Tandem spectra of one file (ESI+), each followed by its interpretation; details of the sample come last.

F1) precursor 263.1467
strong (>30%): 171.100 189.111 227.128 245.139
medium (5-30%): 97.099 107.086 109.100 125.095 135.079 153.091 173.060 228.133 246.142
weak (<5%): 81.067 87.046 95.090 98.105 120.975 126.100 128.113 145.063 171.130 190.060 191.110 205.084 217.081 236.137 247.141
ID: Ion formula probably C12H23O6+. Confidence 0.82. RT 185 s.
Fragment ions: 245.139 C12H21O5+ | 227.128 C12H19O4+ | 189.111 C9H17O4+ | 171.100 C9H15O3+ | 153.091 C9H13O2+ | 135.079 C9H11O+ | 125.095 C8H13O+ | 109.100 C8H13+ | 107.086 C8H11+ | 97.099 C7H13+

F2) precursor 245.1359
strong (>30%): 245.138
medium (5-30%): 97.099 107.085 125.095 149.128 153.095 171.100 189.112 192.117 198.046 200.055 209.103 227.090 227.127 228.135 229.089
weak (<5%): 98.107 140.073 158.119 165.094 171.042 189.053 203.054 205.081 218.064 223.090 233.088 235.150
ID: Ion formula probably C12H21O5+. RT 184 s.

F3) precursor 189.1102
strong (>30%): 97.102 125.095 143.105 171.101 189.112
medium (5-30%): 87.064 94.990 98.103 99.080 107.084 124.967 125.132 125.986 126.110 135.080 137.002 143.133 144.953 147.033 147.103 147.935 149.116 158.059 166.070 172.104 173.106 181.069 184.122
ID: Ion formula probably C9H17O4+. Confidence 0.86. RT 195 s.
Fragment ions: 189.112 C9H17O4+ precursor | 171.101 C9H15O3+ | 147.103 C7H15O3+ | 143.105 C8H15O2+ | 135.080 C9H11O+ | 125.095 C8H13O+ | 107.084 C8H11+ | 99.080 C6H11O+ | 97.102 C7H13+
Ranked candidates for C9H16O4 [M+H]+: Azelaic acid, O=C(O)CCCCCCCC(=O)O: 0.26 | something else: 0.74

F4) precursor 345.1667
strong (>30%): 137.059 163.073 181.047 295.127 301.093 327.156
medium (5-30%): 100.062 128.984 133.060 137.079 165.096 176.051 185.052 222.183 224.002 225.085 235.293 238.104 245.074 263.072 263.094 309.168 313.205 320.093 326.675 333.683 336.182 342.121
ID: Ion formula C20H25O5+; adduct and structure open. A better scan would help confirm this. Some main peaks are unassigned, so the spectrum may be mixed. RT 184 s.

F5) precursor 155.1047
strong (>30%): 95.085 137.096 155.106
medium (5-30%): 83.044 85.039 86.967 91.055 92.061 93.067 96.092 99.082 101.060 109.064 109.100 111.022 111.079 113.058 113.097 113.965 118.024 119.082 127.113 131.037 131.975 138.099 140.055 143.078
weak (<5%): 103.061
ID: Ion formula probably C9H15O2+. Confidence 0.86. RT 217 s.
Fragment ions: 155.106 C9H15O2+ precursor | 137.096 C9H13O+ | 127.113 C8H15O+ | 113.097 C7H13O+ | 113.058 C6H9O2+ | 111.079 C7H11O+ | 109.100 C8H13+ | 109.064 C7H9O+ | 101.060 C5H9O2+ | 99.082 C6H11O+ | 95.085 C7H11+ | 91.055 C7H7+
Ranked candidates for C9H14O2 [M+H]+: Octahydrocoumarin, trans-(-)-, O=C1CCC2CCCCC2O1: 0.14 | 5-pent-4-enyloxolan-2-one, C=CCCCC1CCC(=O)O1: 0.04 | 5-(1-methylcyclobutyl)oxolan-2-one, CC1(C2CCC(=O)O2)CCC1: 0.03 | something else: 0.79

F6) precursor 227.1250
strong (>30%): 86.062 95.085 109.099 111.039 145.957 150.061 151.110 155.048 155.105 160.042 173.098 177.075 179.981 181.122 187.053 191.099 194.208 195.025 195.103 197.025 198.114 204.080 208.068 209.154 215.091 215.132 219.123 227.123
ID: Ion formula probably C12H19O4+. A better scan would help confirm this. Some main peaks are unassigned, so the spectrum may be mixed. RT 208 s.

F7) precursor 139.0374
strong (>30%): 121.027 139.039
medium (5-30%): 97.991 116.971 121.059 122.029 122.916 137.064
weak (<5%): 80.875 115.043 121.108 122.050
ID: Ion formula C7H7O3+; adduct and structure open. A better scan would help confirm this. RT 189 s.

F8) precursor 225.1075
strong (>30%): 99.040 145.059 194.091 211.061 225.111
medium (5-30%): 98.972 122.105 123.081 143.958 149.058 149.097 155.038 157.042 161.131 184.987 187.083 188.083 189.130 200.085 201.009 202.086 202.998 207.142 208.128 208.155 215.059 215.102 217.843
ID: Ion formula probably C10H18NaO4+. This ion alone may not settle the call. Some main peaks are unassigned, so the spectrum may be mixed. RT 219 s.

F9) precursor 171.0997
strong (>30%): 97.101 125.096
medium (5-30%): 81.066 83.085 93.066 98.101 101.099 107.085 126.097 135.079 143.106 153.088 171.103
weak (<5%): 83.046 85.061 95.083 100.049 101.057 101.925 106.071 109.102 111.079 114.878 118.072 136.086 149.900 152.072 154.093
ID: Ion formula probably C9H15O3+. A better scan would help confirm this. Confidence 0.89. RT 192 s.
Fragment ions: 171.103 C9H15O3+ precursor | 143.106 C8H15O2+ | 135.079 C9H11O+ | 125.096 C8H13O+ | 107.085 C8H11+ | 97.101 C7H13+ | 83.085 C6H11+
Ranked candidates for C9H14O3 [M+H]+: 3-butyl-3-methyloxolane-2,5-dione, CCCCC1(C)CC(=O)OC1=O: 0.04 | 3,3,4,4-tetramethyloxane-2,6-dione, CC1(C)CC(=O)OC(=O)C1(C)C: 0.04 | 3-methyl-3-propyloxane-2,6-dione, CCCC1(C)CCC(=O)OC1=O: 0.03 | something else: 0.89

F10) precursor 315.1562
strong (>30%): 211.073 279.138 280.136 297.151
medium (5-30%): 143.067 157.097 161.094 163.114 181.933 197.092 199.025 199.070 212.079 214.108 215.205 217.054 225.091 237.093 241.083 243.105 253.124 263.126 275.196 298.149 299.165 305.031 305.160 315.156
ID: Ion formula probably C19H23O4+. A better scan would help confirm this. Confidence 0.80. RT 210 s.
Fragment ions: 297.151 C19H21O3+ | 279.138 C19H19O2+ | 263.126 C15H19O4+ | 253.124 C17H17O2+ | 241.083 C15H13O3+ | 237.093 C16H13O2+ | 225.091 C15H13O2+ | 161.094 C11H13O+

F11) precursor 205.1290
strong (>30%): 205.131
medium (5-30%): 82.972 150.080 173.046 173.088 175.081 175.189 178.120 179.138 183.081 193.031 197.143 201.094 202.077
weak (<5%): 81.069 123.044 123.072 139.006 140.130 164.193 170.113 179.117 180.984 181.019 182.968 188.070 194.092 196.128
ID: Ion formula probably C10H18N2NaO+. This ion alone may not settle the call. RT 199 s.

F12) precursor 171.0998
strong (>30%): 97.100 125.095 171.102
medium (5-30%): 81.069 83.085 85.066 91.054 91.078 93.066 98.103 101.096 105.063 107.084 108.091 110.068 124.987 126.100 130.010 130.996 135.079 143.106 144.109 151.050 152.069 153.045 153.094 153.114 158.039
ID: Ion formula C9H15O3+; adduct and structure open. A better scan would help confirm this. Confidence 0.92. RT 193 s.
Fragment ions: 171.102 C9H15O3+ precursor | 143.106 C8H15O2+ | 135.079 C9H11O+ | 125.095 C8H13O+ | 107.084 C8H11+ | 101.096 C6H13O+ | 97.100 C7H13+ | 91.054 C7H7+ | 85.066 C5H9O+ | 83.085 C6H11+ | 81.069 C6H9+
Ranked candidates for C9H14O3 [M+H]+: 3-butyl-3-methyloxolane-2,5-dione, CCCCC1(C)CC(=O)OC1=O: 0.04 | 3,3,4,4-tetramethyloxane-2,6-dione, CC1(C)CC(=O)OC(=O)C1(C)C: 0.04 | 3-methyl-3-propyloxane-2,6-dione, CCCC1(C)CCC(=O)OC1=O: 0.03 | something else: 0.89

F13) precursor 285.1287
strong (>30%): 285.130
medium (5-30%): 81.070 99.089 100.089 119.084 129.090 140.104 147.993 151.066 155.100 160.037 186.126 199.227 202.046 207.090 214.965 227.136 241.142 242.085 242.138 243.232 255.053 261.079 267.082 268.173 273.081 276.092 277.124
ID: Ion formula C12H22NaO6+; adduct and structure open. This ion alone may not settle the call. Some main peaks are unassigned, so the spectrum may be mixed. RT 180 s.

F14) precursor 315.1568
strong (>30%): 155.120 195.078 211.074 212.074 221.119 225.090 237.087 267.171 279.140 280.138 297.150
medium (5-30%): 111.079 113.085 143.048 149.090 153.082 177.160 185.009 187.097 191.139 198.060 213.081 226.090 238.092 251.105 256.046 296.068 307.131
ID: Ion formula probably C19H23O4+. Some main peaks are unassigned, so the spectrum may be mixed. RT 212 s.

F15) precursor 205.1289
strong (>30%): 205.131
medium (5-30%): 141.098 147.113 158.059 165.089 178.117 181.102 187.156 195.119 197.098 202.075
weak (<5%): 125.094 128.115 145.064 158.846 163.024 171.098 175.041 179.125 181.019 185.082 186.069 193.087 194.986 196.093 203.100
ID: Ion formula probably C10H18N2NaO+. This ion alone may not settle the call. RT 198 s.

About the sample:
Species: Homo sapiens
MS platform: maXis
Time: 4 months after first collection (Time2)
Method: maXis Impact, ESI positive
Extract: ethanol-water (1:1)
Material: hand skin swab
Project: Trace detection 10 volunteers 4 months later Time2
